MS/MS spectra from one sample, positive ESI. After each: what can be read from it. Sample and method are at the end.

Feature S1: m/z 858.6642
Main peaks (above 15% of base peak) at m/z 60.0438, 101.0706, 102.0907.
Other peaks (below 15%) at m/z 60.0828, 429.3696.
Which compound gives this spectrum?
By mass alone: 101.0706 C4H9N2O+, 60.0438 C2H6NO+. Eluted at 8.3 min.

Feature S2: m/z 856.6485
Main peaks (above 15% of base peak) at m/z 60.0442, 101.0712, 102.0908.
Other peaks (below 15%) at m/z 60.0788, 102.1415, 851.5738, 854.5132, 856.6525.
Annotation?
By mass alone: 101.0712 C4H9N2O+, 60.0442 C2H6NO+. Eluted at 7.5 min.

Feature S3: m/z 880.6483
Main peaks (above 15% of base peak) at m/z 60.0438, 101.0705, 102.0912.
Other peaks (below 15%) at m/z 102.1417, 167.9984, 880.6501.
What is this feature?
By mass alone: 101.0705 C4H9N2O+, 60.0438 C2H6NO+. Eluted at 7.1 min.

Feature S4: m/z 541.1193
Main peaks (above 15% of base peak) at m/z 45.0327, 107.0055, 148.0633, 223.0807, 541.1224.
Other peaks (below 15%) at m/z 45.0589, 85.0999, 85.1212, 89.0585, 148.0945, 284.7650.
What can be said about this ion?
By mass alone: 89.0585 C4H9O2+, 85.0999 C6H13+, 45.0327 C2H5O+. Eluted at 7.7 min.

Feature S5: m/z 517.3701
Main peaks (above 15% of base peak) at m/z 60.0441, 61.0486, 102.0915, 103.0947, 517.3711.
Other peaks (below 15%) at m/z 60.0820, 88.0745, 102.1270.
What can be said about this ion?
By mass alone: 102.1270 C6H16N+, 60.0441 C2H6NO+. Eluted at 9.7 min.

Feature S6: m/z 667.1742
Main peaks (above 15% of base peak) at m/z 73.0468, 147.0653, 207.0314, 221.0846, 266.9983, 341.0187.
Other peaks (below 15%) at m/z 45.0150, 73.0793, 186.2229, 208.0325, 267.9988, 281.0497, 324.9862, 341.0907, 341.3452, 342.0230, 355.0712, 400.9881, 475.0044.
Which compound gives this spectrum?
Likely siloxane background ion. Confidence 0.95. Eluted at 6.5 min.

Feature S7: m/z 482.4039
Main peaks (above 15% of base peak) at m/z 45.0328 [C2H5O+], 89.0590, 133.0850, 151.0965 [C6H15O4+], 239.1482 [C10H23O6+], 283.1771.
Other peaks (below 15%) at m/z 44.0474, 60.0432, 88.9248, 177.1098, 186.2195, 195.1198, 228.1600 [C12H22NO3+], 239.2280, 283.2689, 448.3379.
Annotation?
Likely formula C25H52O7 ([M+NH4]+, ion C25H56NO7+). Likely class: Organooxygen compounds. Confidence 0.81. Eluted at 7.5 min.
Ranked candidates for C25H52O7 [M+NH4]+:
- CCCCCCCCCCCCCOCCOCCOCCOCCOCCOCCO, p=0.12
- CCCCCCCCCCCC(C)OCCOCCOCCOCCOCCOCCO (in silico), p=0.07
- something else, p=0.81

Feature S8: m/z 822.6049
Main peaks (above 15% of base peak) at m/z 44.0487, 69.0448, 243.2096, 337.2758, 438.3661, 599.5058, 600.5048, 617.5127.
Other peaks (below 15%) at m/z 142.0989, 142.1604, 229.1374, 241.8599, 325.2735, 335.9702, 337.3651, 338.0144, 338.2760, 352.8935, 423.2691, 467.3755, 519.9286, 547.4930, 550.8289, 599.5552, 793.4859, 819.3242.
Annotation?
By mass alone: 69.0448 C3H5N2+, 44.0487 C2H6N+. Eluted at 7.1 min.

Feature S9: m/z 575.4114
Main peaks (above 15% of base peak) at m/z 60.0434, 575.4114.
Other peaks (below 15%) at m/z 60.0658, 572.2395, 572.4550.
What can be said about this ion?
Best ion formula, uncertain: C29H60NaO9+. Another ion of the same compound would help confirm this. Eluted at 8.1 min.

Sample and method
Sample origin: Thapsia garganica
Preparation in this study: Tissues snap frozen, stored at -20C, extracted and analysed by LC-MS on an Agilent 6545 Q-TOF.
Dataset: Thapsia Chemical Defense
